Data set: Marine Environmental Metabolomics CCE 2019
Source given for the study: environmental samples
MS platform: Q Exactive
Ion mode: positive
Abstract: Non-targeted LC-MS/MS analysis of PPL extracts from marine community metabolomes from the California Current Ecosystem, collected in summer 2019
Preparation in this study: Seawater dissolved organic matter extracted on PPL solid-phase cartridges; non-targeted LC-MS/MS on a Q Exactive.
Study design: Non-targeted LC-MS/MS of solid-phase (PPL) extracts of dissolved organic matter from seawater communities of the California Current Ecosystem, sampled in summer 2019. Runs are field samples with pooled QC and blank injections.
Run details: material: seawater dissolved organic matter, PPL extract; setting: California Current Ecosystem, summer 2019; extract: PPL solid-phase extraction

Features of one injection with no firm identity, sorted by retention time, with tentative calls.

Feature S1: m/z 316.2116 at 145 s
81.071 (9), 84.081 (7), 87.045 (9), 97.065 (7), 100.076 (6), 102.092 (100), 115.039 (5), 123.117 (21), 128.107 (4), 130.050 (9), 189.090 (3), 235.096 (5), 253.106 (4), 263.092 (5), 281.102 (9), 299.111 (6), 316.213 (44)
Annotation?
Ion C16H30NO5+, likely [M+H]+ of C16H29NO5; structure open. Confidence 0.84.
Peak assignments: m/z 81.071 C6H9+; m/z 84.081 C5H10N+; m/z 87.045 C4H7O2+; m/z 97.065 C6H9O+; m/z 100.076 C5H10NO+; m/z 102.092 C5H12NO+; m/z 115.039 C5H7O3+; m/z 123.117 C9H15+; m/z 130.050 C5H8NO3+; m/z 316.213 C16H30NO5+ (precursor)

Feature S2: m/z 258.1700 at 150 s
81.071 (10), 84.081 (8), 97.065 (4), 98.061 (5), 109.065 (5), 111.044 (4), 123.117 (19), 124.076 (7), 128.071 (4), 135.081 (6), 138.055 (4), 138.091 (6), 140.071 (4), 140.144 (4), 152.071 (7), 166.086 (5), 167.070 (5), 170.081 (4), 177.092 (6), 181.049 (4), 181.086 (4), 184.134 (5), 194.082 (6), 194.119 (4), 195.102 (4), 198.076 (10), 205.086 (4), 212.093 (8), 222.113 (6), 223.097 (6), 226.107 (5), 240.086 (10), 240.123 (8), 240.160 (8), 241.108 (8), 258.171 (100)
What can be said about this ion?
Ion formula probably C13H24NO4+. Confidence 0.80.
Peak assignments: m/z 81.071 C6H9+; m/z 84.081 C5H10N+; m/z 97.065 C6H9O+; m/z 98.061 C5H8NO+; m/z 109.065 C7H9O+; m/z 111.044 C6H7O2+; m/z 123.117 C9H15+; m/z 124.076 C7H10NO+; m/z 128.071 C6H10NO2+; m/z 135.081 C9H11O+; m/z 138.055 C7H8NO2+; m/z 138.091 C8H12NO+; m/z 140.071 C7H10NO2+; m/z 140.144 C9H18N+; m/z 170.081 C8H12NO3+ loss of C5H12O; m/z 177.092 C11H13O2+ loss of C2H11NO2; m/z 181.086 C10H13O3+ loss of C3H11NO; m/z 184.134 C10H18NO2+ loss of C3H6O2; m/z 194.119 C11H16NO2+ loss of C2H8O2; m/z 195.102 C11H15O3+ loss of C2H9NO; m/z 240.160 C13H22NO3+ loss of H2O; m/z 258.171 C13H24NO4+ (precursor)

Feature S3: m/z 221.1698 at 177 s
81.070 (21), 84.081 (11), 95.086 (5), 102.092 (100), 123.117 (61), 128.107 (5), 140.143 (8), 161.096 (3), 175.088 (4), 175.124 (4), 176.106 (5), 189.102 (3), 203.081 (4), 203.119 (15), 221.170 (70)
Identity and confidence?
By mass alone: 102.092 C5H12NO+.

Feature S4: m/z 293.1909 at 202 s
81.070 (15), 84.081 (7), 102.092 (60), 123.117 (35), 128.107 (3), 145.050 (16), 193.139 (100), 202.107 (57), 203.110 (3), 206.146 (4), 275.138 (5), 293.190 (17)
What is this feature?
By mass alone: 123.117 C9H15+, 102.092 C5H12NO+, 84.081 C5H10N+, 81.070 C6H9+.

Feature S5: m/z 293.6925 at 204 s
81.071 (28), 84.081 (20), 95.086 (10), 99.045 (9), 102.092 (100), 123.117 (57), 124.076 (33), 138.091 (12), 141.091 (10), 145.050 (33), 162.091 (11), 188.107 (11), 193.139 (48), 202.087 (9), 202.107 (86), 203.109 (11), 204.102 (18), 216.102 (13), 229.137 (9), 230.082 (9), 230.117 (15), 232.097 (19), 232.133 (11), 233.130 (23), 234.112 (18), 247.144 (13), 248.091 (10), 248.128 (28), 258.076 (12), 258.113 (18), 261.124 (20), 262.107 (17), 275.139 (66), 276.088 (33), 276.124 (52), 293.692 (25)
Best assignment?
By mass alone: 84.081 C5H10N+, 81.071 C6H9+.

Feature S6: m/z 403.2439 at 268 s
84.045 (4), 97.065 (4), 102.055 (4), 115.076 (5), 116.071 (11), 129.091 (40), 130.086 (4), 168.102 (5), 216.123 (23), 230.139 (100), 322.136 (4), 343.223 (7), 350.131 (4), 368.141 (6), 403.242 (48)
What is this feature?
Candidate ion formulas, none certain: C19H35N2O7+, score 0.62. If C19H35N2O7+: fragments: 343.223 C17H31N2O5+, 230.139 C11H20NO4+, 216.123 C10H18NO4+, 168.102 C9H14NO2+, 129.091 C7H13O2+, 116.071 C5H10NO2+, 115.076 C6H11O2+, 102.055 C4H8NO2+.

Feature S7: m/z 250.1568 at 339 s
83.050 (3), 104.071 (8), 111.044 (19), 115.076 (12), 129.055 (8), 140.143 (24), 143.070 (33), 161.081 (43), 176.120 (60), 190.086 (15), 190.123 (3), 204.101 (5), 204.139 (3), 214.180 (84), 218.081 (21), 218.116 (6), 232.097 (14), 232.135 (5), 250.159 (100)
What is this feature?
Ion formula probably C12H25ClNO2+. Confidence 0.62.
Peak assignments: m/z 104.071 C4H10NO2+; m/z 115.076 C6H11O2+; m/z 140.143 C9H18N+; m/z 176.120 C9H19ClN+ loss of C3H6O2; m/z 214.180 C12H24NO2+ loss of HCl; m/z 250.159 C12H25ClNO2+ (precursor)

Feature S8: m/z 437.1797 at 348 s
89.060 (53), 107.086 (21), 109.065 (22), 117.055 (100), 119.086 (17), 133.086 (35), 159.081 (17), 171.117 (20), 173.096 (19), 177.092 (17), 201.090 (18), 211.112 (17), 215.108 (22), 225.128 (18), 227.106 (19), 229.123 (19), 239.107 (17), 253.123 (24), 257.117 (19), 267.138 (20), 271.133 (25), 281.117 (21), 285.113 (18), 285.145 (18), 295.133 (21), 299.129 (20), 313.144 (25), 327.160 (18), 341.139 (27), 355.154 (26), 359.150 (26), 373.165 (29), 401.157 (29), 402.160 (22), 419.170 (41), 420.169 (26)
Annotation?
Ion formula probably C22H29O9+. Another ion of the same compound would help confirm this. Confidence 0.77.
Peak assignments: m/z 89.060 C4H9O2+; m/z 107.086 C8H11+; m/z 109.065 C7H9O+; m/z 117.055 C5H9O3+; m/z 119.086 C9H11+; m/z 133.086 C6H13O3+; m/z 159.081 C11H11O+; m/z 171.117 C13H15+; m/z 173.096 C12H13O+; m/z 177.092 C11H13O2+; m/z 211.112 C15H15O+; m/z 215.108 C14H15O2+; m/z 225.128 C16H17O+; m/z 227.106 C15H15O2+; m/z 229.123 C15H17O2+; m/z 239.107 C16H15O2+; m/z 253.123 C17H17O2+; m/z 257.117 C16H17O3+; m/z 267.138 C18H19O2+; m/z 271.133 C17H19O3+; m/z 285.113 C17H17O4+; m/z 295.133 C19H19O3+; m/z 299.129 C18H19O4+; m/z 313.144 C19H21O4+; m/z 327.160 C20H23O4+; m/z 341.139 C20H21O5+ loss of C2H8O4; m/z 355.154 C21H23O5+ loss of CH6O4; m/z 359.150 C20H23O6+ loss of C2H6O3; m/z 373.165 C21H25O6+ loss of CH2O2 + H2O; m/z 419.170 C22H27O8+ loss of H2O
